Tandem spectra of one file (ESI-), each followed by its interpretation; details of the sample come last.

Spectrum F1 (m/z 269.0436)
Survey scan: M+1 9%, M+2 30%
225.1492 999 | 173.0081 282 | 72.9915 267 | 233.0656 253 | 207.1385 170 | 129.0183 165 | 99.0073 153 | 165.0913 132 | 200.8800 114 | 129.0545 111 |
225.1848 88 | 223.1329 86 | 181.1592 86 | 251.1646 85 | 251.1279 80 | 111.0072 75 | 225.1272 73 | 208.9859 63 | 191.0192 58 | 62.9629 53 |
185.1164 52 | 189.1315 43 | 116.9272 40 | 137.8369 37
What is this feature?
Best ion formula, uncertain: C9H14ClO7-. tR 1.0 min. CE 21.5.

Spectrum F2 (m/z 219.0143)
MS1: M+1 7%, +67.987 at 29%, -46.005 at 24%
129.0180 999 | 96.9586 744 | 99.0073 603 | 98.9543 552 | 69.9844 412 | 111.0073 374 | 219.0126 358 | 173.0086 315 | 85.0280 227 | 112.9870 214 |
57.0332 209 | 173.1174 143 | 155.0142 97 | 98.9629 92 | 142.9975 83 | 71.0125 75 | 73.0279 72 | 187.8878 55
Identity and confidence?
The ion is C7H7O8-. A better scan would help confirm this. tR 1.0 min. CE 21.5.

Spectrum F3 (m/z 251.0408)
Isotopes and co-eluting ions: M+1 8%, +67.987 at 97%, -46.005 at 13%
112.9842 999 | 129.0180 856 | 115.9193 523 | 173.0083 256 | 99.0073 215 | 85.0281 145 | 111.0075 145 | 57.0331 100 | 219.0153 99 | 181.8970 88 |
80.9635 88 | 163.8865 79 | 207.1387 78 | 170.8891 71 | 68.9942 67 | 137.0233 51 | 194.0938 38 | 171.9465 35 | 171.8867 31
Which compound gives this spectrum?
Best ion formula, uncertain: C8H11O9-. tR 1.1 min. CE 21.5.

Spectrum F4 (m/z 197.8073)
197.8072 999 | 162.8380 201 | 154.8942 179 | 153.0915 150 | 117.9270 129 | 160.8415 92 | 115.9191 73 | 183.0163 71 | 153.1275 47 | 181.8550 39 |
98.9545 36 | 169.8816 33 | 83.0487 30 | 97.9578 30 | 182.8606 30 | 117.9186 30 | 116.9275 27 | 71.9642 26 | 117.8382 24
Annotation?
Likely inorganic or metal-containing ion. tR 1.1 min. CE 21.5.

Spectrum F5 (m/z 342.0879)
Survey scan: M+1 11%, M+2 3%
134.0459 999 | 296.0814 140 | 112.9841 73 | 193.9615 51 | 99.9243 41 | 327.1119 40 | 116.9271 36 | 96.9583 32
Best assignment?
The ion is C12H16N5O5S-. A better scan would help confirm this. tR 1.1 min. CE 21.5.
Peak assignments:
  134.0459: C4H8NO4-
  296.0814: C11H14N5O3S-

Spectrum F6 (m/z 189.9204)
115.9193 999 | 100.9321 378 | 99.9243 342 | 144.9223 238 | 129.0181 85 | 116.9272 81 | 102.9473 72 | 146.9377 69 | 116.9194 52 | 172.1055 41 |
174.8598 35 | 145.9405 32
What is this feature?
Likely inorganic or metal-containing ion. tR 1.1 min. CE 21.5.

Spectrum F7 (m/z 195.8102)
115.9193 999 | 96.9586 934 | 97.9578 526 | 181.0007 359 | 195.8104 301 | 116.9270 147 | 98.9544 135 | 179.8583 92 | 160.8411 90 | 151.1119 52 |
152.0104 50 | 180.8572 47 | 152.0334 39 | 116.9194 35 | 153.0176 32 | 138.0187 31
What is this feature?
Likely inorganic or metal-containing ion. The spectrum may be mixed. tR 1.1 min. CE 21.5.

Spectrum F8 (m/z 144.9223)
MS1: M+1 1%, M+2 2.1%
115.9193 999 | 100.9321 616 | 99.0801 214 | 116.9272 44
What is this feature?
Likely inorganic or metal-containing ion. tR 1.1 min. CE 21.5.

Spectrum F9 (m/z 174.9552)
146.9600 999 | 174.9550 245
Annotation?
Likely inorganic or metal-containing ion. tR 1.1 min. CE 21.5.

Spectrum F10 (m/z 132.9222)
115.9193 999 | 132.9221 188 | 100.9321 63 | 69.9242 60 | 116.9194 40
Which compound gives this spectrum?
Likely inorganic or metal-containing ion. A better scan would help confirm this. tR 1.1 min. CE 21.5.

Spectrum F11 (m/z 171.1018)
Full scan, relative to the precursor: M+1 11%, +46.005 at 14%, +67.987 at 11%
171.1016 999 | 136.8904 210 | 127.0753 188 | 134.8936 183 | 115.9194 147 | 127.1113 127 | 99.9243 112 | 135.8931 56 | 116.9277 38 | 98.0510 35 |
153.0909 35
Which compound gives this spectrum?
Neutral losses: H2O to 153.0909, CO2 to 127.1113. tR 1.1 min. CE 21.5.

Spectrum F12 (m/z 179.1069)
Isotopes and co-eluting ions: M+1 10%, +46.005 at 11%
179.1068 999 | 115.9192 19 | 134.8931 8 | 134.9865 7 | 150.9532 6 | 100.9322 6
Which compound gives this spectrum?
Likely inorganic or metal-containing ion. tR 1.1 min. CE 21.5.

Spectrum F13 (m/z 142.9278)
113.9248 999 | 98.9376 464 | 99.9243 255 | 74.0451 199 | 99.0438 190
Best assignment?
Likely inorganic or metal-containing ion. tR 1.1 min. CE 21.5.

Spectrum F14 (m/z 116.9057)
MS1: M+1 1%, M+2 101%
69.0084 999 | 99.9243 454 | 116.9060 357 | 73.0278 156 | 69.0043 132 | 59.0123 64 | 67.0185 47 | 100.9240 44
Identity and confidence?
Likely inorganic or metal-containing ion. A better scan would help confirm this. tR 1.2 min. CE 21.5.

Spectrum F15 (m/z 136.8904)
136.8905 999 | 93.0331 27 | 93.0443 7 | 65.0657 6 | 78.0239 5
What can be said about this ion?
Likely inorganic or metal-containing ion. A better scan would help confirm this. tR 1.2 min. CE 21.5.

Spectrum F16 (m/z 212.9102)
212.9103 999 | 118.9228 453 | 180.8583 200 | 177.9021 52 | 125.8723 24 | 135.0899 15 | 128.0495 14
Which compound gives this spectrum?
Likely inorganic or metal-containing ion. A better scan would help confirm this. tR 1.2 min. CE 21.5.

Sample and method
Sample origin: Solanum lycopersicum
MS platform: Thermo Q Exactive Plus Orbitrap
Preparation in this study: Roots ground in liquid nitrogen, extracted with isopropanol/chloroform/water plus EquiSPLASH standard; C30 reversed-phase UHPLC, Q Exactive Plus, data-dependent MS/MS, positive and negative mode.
Treatment: control (no waterlogging)
Method: C30 reversed phase, negative mode
Material: roots
Extract: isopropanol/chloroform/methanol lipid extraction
Strain: Moneymaker
Dataset: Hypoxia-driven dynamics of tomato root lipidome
